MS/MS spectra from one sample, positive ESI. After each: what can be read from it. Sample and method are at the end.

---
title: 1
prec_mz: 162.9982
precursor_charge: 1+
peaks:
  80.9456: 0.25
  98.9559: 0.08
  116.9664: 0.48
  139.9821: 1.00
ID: Reads as inorganic or metal-containing ion. (p = 0.80). Retention time: 124 s.

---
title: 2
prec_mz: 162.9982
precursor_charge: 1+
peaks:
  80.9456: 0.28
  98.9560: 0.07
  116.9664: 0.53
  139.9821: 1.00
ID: Reads as inorganic or metal-containing ion. (p = 0.80). Retention time: 114 s.

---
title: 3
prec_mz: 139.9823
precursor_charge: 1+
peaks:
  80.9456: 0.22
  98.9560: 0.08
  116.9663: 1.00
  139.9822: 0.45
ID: Reads as inorganic or metal-containing ion. (p = 0.80). Retention time: 111 s.

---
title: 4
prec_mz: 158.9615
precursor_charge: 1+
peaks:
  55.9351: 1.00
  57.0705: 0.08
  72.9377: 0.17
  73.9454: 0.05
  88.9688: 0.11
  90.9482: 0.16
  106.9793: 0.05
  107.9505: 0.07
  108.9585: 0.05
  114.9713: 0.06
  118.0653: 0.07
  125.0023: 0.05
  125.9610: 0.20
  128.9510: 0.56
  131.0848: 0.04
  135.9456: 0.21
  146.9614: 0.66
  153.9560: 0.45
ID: Reads as inorganic or metal-containing ion. (p = 0.80). Retention time: 112 s.

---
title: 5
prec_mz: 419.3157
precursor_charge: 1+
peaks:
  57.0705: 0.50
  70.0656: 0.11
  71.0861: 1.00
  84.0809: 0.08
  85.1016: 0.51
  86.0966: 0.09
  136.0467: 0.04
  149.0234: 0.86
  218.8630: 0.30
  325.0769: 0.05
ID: Low-mass fragments fit 86.0966 C5H12N+, 85.1016 C6H13+, 84.0809 C5H10N+, 71.0861 C5H11+, 70.0656 C4H8N+. No formula scored well. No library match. Retention time: 122 s.

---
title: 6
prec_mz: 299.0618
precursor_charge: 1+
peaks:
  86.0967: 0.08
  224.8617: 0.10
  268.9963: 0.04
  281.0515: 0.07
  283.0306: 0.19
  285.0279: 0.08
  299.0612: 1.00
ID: Reads as metal adduct ion. (p = 0.50). Retention time: 124 s.

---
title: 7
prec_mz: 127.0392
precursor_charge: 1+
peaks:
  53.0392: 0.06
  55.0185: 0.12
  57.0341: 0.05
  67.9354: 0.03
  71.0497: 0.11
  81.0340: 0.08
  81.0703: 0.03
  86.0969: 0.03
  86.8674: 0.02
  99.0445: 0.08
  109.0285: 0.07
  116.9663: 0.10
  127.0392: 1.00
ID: Losses from the precursor: H2O to 109.0285, CO to 99.0445, CH2O2 to 81.0340, C2H2O3 to 53.0392. Low-mass fragments fit 109.0285 C6H5O2+, 99.0445 C5H7O2+, 81.0340 C5H5O+, 71.0497 C4H7O+, 55.0185 C3H3O+. No formula scored well. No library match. Retention time: 109 s.

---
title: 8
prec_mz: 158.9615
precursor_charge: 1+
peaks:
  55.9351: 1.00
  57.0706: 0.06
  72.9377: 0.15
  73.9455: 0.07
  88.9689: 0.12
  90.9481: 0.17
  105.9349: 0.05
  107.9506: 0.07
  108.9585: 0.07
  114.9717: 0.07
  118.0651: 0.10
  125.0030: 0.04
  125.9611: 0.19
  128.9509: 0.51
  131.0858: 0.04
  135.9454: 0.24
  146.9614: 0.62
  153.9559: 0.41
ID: Reads as inorganic or metal-containing ion. (p = 0.80). Retention time: 123 s.

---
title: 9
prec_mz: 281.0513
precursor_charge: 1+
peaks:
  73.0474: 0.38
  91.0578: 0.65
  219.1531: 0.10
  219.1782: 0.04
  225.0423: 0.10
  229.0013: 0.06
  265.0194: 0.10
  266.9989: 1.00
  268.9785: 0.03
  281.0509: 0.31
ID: Reads as siloxane background ion. (p = 0.95). Retention time: 112 s.

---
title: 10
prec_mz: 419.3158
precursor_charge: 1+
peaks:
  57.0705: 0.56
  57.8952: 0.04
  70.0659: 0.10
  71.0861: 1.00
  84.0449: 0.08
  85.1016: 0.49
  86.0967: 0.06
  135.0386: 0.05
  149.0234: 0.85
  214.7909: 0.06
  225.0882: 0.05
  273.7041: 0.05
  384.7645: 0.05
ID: Low-mass fragments fit 149.0234 C8H5O3+, 86.0967 C5H12N+, 85.1016 C6H13+, 84.0449 C4H6NO+, 71.0861 C5H11+. Often a marker: 149.0234 (phthalate); isomers are possible. No formula scored well. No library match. Retention time: 117 s.

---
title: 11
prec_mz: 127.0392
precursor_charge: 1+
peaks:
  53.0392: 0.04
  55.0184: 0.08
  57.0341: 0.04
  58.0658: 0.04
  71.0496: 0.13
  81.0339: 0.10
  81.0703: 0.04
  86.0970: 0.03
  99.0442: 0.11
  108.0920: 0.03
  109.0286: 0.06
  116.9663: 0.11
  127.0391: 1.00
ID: Losses from the precursor: H2O to 109.0286, CO to 99.0442, CH2O2 to 81.0339, C2H2O3 to 53.0392. Low-mass fragments fit 109.0286 C6H5O2+, 99.0442 C5H7O2+, 81.0339 C5H5O+, 71.0496 C4H7O+, 55.0184 C3H3O+. No formula scored well. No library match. Retention time: 125 s.

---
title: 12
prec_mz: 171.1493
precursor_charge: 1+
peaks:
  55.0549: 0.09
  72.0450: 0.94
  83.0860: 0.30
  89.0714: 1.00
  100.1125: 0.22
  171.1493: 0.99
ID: Fragments: 100.1125 C6H14N+, 89.0714 C3H9N2O+, 83.0860 C6H11+, 72.0450 C3H6NO+, 55.0549 C4H7+. Ion C9H19N2O+, likely [M+H]+ of C9H18N2O; structure open. (p = 0.90). Retention time: 118 s.
Candidates for C9H18N2O [M+H]+, with the chance of each: 0.28 3-Cyclohexyl-1,1-dimethylurea, CN(C)C(=O)NC1CCCCC1; 0.72 other

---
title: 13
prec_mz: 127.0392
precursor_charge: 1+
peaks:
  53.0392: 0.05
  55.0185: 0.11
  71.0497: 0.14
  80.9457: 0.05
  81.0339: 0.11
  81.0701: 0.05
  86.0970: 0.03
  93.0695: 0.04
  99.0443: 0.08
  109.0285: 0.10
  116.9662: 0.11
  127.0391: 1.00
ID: Losses from the precursor: H2O to 109.0285, CO to 99.0443, CH2O2 to 81.0339, C2H2O3 to 53.0392. Low-mass fragments fit 109.0285 C6H5O2+, 99.0443 C5H7O2+, 81.0339 C5H5O+, 71.0497 C4H7O+. No formula scored well. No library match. Retention time: 114 s.

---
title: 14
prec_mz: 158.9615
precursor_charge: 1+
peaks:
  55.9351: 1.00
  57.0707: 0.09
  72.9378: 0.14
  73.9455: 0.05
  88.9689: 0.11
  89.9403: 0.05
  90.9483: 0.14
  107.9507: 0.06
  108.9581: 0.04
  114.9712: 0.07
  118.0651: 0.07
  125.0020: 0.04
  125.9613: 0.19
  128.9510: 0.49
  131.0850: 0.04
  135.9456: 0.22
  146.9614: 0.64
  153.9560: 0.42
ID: Reads as inorganic or metal-containing ion. (p = 0.80). Retention time: 117 s.

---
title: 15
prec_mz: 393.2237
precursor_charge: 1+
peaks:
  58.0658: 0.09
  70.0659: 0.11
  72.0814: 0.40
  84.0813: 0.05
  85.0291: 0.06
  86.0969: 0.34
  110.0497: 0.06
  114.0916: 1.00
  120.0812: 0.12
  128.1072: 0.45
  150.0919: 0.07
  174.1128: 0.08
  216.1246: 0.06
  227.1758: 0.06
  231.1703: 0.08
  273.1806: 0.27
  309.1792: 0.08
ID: Fragments: 273.1806 C13H25N2O4+, 128.1072 C7H14NO+, 120.0812 C8H10N+, 114.0916 C6H12NO+, 86.0969 C5H12N+, 72.0814 C4H10N+. Ion C17H33N2O8+, likely [M+H]+ of C17H32N2O8; structure open. (p = 0.84). Retention time: 118 s.

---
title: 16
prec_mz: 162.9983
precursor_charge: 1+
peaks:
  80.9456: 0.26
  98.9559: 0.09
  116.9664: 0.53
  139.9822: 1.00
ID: Reads as inorganic or metal-containing ion. (p = 0.80). Retention time: 119 s.

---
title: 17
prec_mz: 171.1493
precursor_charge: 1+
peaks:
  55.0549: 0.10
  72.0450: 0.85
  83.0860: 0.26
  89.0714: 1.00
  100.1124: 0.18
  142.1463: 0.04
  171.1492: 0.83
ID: Peaks explained: 89.0714 C3H9N2O+, 72.0450 C3H6NO+. Ion C9H19N2O+, likely [M+H]+ of C9H18N2O; structure open. (p = 0.89). Retention time: 123 s.
Candidates for C9H18N2O [M+H]+, with the chance of each: 0.28 3-Cyclohexyl-1,1-dimethylurea, CN(C)C(=O)NC1CCCCC1; 0.72 other

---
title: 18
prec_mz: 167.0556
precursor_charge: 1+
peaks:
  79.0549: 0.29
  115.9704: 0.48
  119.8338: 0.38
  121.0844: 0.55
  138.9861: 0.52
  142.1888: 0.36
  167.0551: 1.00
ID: Reads as inorganic or metal-containing ion. A better scan would help confirm this. (p = 0.78). Retention time: 124 s.

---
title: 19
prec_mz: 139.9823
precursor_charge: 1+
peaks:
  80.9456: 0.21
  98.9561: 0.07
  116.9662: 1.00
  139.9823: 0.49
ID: Reads as inorganic or metal-containing ion. (p = 0.80). Retention time: 122 s.

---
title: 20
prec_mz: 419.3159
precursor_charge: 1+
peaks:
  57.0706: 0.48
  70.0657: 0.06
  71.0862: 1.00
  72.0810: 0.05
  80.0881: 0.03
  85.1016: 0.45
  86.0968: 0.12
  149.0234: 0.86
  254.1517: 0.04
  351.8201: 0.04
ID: Low-mass fragments fit 149.0234 C8H5O3+, 86.0968 C5H12N+, 85.1016 C6H13+, 71.0862 C5H11+, 70.0657 C4H8N+. Often a marker: 149.0234 (phthalate); isomers are possible. No formula scored well. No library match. Retention time: 112 s.

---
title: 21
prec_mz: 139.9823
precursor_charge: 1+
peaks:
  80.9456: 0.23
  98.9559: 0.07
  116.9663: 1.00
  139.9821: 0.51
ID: Reads as inorganic or metal-containing ion. (p = 0.80). Retention time: 117 s.

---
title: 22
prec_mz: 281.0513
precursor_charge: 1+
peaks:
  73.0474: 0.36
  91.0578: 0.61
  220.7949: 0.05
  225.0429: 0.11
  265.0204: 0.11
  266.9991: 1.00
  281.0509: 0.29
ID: Reads as siloxane background ion. (p = 0.95). Retention time: 122 s.

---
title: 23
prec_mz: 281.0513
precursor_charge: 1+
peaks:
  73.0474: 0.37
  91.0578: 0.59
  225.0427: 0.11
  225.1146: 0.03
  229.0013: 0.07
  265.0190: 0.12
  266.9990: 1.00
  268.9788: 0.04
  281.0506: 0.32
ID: Reads as siloxane background ion. (p = 0.95). Retention time: 117 s.

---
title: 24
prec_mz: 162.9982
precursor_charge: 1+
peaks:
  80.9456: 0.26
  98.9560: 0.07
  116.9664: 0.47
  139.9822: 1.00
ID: Reads as inorganic or metal-containing ion. (p = 0.80). Retention time: 109 s.

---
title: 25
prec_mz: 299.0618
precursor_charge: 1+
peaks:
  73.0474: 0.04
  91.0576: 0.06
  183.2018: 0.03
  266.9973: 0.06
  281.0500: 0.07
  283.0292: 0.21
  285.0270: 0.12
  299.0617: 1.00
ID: Reads as metal adduct ion. (p = 0.52). Retention time: 108 s.

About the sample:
Organisms in the study include: Botrytis cinerea, Bacillus subtilis
Mass spectrometer: Q Exactive HF
Study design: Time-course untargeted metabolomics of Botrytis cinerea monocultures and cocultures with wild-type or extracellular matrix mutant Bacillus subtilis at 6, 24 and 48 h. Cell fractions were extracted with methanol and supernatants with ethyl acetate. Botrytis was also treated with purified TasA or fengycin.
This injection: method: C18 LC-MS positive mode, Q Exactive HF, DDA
Study: Botrytis-Bacillus - Interaction
Tags: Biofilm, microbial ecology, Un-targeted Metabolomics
